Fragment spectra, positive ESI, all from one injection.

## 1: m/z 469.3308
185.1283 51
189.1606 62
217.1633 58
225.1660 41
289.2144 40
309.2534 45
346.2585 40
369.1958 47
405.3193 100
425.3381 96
Best ion formula, uncertain: C30H45O4+. Much of the strong signal is not assigned to this ion. It comes off at 6.8 min.

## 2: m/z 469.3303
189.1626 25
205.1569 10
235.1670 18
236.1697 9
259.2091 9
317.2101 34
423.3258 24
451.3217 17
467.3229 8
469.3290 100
Composition C30H45O4+; not identified further. It comes off at 7.0 min.

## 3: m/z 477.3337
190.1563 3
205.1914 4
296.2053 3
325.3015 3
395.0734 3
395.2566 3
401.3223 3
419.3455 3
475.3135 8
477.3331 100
Composition C30H46NaO3+; not identified further. Another ion of the same compound would help confirm this. It comes off at 8.4 min.

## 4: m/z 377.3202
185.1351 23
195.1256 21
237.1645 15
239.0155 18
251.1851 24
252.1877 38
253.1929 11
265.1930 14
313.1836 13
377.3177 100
Best ion formula, uncertain: C28H41+. Another ion of the same compound would help confirm this. It comes off at 7.6 min.

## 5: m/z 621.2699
533.2546 11 <C33H33N4O3+ loss of C3H4O3>
534.2549 4
561.2487 58 <C34H33N4O4+ loss of C2H4O2>
562.2521 16
563.2591 3
589.2514 5
591.2603 4 <C35H35N4O5+ loss of CH2O>
593.2739 17 <C35H37N4O5+ loss of CO>
594.2789 10
621.2706 100 <C36H37N4O6+ precursor>
Ion C36H37N4O6+, likely [M+H]+ of C36H36N4O6; structure open. Class: Tetrapyrroles and derivatives. Estimated probability 0.77. It comes off at 8.4 min.

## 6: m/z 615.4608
217.1161 11
241.0738 11
277.1312 12
319.2242 100 <C18H32NaO3+>
320.2211 10
321.2945 12
363.2396 12
441.3541 9 <C24H50NaO5+ loss of C12H14O>
510.2862 10
513.3732 10
Best ion formula, uncertain: C36H64NaO6+. A better scan would help confirm this. Estimated probability 0.85. It comes off at 6.6 min.

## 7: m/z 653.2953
333.1577 6
333.2703 6
566.2414 7
575.2614 11 <C34H39O8+ loss of C2H6O3>
594.2784 13
632.4543 7
635.2861 94 <C36H43O10+ loss of H2O>
636.2895 60 <C36H44O10+•>
651.3179 7
653.2956 100 <C36H45O11+ precursor>
Best ion formula, uncertain: C36H45O11+. Estimated probability 0.57. It comes off at 8.0 min.
Ranked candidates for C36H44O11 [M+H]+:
- 11% CC=C(C)C(=O)OC1C2C3OC4(C(C)C)OC35C3=CC(=O)OC(c6ccoc6)C3(C)CCC5(O4)C3(C)C(CC(=O)OC)C1(C)CC23O (in silico)
- 89% not listed

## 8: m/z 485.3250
193.1233 24
369.3124 46
370.3132 16
384.3392 18 <C27H44O+•>
411.3246 90 <C28H43O2+ loss of C2H2O3>
439.3197 100 <C29H43O3+ loss of CH2O2>
440.3227 28
482.3953 18
483.3943 16
485.3238 46 <C30H45O5+ precursor>
Ion C30H45O5+, likely [M+H]+ of C30H44O5; structure open. Estimated probability 0.78. It comes off at 7.5 min.
Ranked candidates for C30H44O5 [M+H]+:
- 13% C=C(C)C1CCC2(C(=O)O)CCC3(C)C(CCC4C5(C)CC(=O)OC(=O)C(C)(C)C5CCC43C)C12
- 3% C=C(C)C1CCC2(C(=O)O)CCC3(C(=O)O)C(CCC4C5(C)CCC(=O)C(C)(C)C5CCC43C)C12
- 84% not listed

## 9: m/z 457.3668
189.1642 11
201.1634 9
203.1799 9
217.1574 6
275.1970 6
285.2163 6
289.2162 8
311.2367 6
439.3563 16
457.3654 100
Composition C30H49O3+; not identified further. It comes off at 6.9 min.

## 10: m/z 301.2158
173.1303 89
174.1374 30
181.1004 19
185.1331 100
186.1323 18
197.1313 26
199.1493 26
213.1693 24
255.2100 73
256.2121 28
Composition C20H29O2+; not identified further. A better scan would help confirm this. Much of the strong signal is not assigned to this ion. It comes off at 7.2 min.

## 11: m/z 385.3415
195.1040 11
225.0810 7
268.3002 100 <C18H38N+ loss of C4H7NO3>
269.3026 8
282.3177 11
292.2990 28 <C20H38N+ loss of C2H7NO3>
293.2985 13
310.3080 37
311.3119 5
324.3214 6
Best ion formula, uncertain: C22H45N2O3+. A better scan would help confirm this. Estimated probability 0.80. It comes off at 7.2 min.

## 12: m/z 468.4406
261.2274 5
269.1782 5
311.2927 44 <C20H39O2+ loss of C9H19NO>
312.3052 8
323.2749 5
328.3135 14
368.3513 100 <C23H46NO2+ loss of C6H12O>
369.3556 19
466.3368 5
468.4446 13 <C29H58NO3+ precursor>
Composition C29H58NO3+; not identified further. A better scan would help confirm this. Estimated probability 0.96. It comes off at 8.1 min.

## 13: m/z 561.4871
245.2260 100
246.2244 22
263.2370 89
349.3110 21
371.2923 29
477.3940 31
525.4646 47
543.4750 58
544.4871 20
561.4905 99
Composition C36H65O4+; not identified further. It comes off at 8.1 min.

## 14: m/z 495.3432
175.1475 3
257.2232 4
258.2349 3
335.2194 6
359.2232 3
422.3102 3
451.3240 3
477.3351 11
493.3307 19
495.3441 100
Best ion formula, uncertain: C30H48NaO4+. It comes off at 8.5 min.

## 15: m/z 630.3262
192.0781 2
193.0858 40 <C11H13O3+>
194.0873 3
195.1010 100 <C11H15O3+>
196.1052 11
216.0748 2
221.1161 18 <C13H17O3+>
223.0953 3
Ion C34H48NO10+, likely [M+NH4]+ of C34H44O10; structure open. Estimated probability 0.86. It comes off at 7.1 min.
Ranked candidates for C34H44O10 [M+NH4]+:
- 12% CC=Cc1cc(OC)c(OC(C)Cc2cc(OC)c(OC(C)C(O)c3cc(OC)c(OC)c(OC)c3)c(OC)c2)c(OC)c1 (in silico)
- 88% not listed

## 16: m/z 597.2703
503.2442 100
504.2471 18
521.2554 38 <C32H33N4O3+ loss of C2H4O3>
522.2516 26 <C33H34N2O4+•>
553.2795 90 <C33H37N4O4+ loss of CO2>
554.2850 43
565.2440 45 <C33H33N4O5+ loss of CH4O>
566.2622 19
579.2628 32
597.2731 63 <C34H37N4O6+ precursor>
Best ion formula, uncertain: C34H37N4O6+. Class: Tetrapyrroles and derivatives. Estimated probability 0.57. It comes off at 7.5 min.

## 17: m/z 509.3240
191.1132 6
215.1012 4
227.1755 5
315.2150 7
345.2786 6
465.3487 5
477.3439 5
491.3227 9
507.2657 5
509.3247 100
Best ion formula, uncertain: C30H46NaO5+. A better scan would help confirm this. It comes off at 7.8 min.

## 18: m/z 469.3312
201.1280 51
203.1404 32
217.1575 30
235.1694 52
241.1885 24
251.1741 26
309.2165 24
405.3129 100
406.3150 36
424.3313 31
Composition C30H45O4+; not identified further. Much of the strong signal is not assigned to this ion. It comes off at 6.8 min.

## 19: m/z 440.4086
189.1635 12 <C14H21+>
239.2383 13
283.2635 70 <C18H35O2+ loss of C9H19NO>
284.2644 17
287.2018 9
300.2888 13 <C18H38NO2+ loss of C9H16O>
340.3195 100 <C21H42NO2+ loss of C6H12O>
341.3211 23
420.3659 10
440.4084 20 <C27H54NO3+ precursor>
Best ion formula, uncertain: C27H54NO3+. Estimated probability 0.59. It comes off at 7.4 min.

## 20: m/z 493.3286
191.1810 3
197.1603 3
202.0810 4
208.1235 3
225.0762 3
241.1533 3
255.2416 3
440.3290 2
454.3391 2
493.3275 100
Best ion formula, uncertain: C30H46NaO4+. A better scan would help confirm this. It comes off at 6.7 min.

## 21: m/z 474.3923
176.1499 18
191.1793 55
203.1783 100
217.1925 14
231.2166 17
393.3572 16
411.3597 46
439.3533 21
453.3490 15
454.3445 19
Tentatively Ursolic acid, CC1CCC2(C(=O)O)CCC3(C)C(=CCC4C5(C)CCC(O)C(C)(C)C5CCC43C)C2C1C or a related isomer (C30H48O3, [M+NH4]+). It comes off at 7.9 min.

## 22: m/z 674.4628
267.1214 92 <C14H19O5+>
323.1841 100 <C18H27O5+>
324.1853 24
415.1734 31
433.1812 17
471.2336 19
487.2088 15
527.2993 34
529.2186 18
589.2517 14
[M+NH4]+ of C39H60O8, probably CC(C)(C)c1cc(CCC(=O)OCC(CO)(CO)COC(=O)CCc2cc(C(C)(C)C)c(O)c(C(C)(C)C)c2)cc(C(C)(C)C)c1O. A better scan would help confirm this. Estimated probability 0.73. It comes off at 8.2 min.
Ranked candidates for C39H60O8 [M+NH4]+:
- 73% CC(C)(C)c1cc(CCC(=O)OCC(CO)(CO)COC(=O)CCc2cc(C(C)(C)C)c(O)c(C(C)(C)C)c2)cc(C(C)(C)C)c1O
- 27% not listed

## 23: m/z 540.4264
224.1499 3
283.2614 35
284.2656 6
340.3201 100 <C21H42NO2+>
341.3228 19
342.3180 5
366.3336 10
481.3745 3
482.1684 3
540.4241 9 <C31H58NO6+ precursor>
Best ion formula, uncertain: C31H58NO6+. A better scan would help confirm this. Estimated probability 0.79. It comes off at 7.5 min.

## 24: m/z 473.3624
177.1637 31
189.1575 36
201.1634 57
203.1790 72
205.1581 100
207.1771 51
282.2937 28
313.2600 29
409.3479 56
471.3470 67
Composition C30H49O4+; not identified further. It comes off at 6.8 min.

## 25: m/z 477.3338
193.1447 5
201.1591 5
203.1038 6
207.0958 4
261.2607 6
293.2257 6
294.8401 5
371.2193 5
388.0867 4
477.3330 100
Composition C30H46NaO3+; not identified further. Another ion of the same compound would help confirm this. It comes off at 7.6 min.

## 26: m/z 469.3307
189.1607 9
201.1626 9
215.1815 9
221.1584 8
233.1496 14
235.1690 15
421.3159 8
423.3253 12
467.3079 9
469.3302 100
Composition C30H45O4+; not identified further. It comes off at 7.0 min.

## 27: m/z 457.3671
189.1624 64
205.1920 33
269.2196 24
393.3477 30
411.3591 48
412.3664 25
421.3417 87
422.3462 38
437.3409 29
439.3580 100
Composition C30H49O3+; not identified further. It comes off at 8.0 min.

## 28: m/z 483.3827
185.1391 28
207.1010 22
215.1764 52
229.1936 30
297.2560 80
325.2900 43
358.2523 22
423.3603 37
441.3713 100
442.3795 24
Composition C32H51O3+; not identified further. It comes off at 8.2 min.

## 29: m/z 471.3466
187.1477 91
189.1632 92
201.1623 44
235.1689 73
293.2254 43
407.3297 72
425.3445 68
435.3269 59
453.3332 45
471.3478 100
Composition C30H47O4+; not identified further. It comes off at 6.6 min.

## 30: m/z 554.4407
209.0797 10 <C11H13O4+>
283.2594 31
333.1021 9
340.3202 100 <C21H42NO2+>
341.3210 22
366.3373 17 <C23H44NO2+ loss of C9H16O4>
446.1616 9
489.3061 9
505.3328 9
551.2682 12
Best ion formula, uncertain: C32H60NO6+. Estimated probability 0.54. It comes off at 8.0 min.

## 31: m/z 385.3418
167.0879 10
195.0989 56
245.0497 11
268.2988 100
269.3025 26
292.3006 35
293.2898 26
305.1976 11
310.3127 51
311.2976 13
Best ion formula, uncertain: C22H45N2O3+. It comes off at 7.2 min.

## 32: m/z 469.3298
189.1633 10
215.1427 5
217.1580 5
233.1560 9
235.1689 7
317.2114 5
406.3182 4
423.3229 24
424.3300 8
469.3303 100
Composition C30H45O4+; not identified further. A better scan would help confirm this. It comes off at 7.0 min.

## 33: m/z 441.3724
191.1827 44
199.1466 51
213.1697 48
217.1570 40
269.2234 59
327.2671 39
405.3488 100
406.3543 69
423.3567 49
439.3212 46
Composition C30H49O2+; not identified further. Much of the strong signal is not assigned to this ion. It comes off at 8.4 min.

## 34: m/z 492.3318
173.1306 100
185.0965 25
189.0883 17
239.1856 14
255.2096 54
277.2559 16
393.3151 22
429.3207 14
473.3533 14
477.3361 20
Best ion formula, uncertain: C28H46NO6+. Much of the strong signal is not assigned to this ion. It comes off at 8.0 min.

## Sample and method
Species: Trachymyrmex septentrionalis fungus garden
Instrument: maXis
Run details: extract: dichloromethane/methanol; method: C18 reversed phase, ESI, maXis Q-TOF; material: fungus garden
Dataset: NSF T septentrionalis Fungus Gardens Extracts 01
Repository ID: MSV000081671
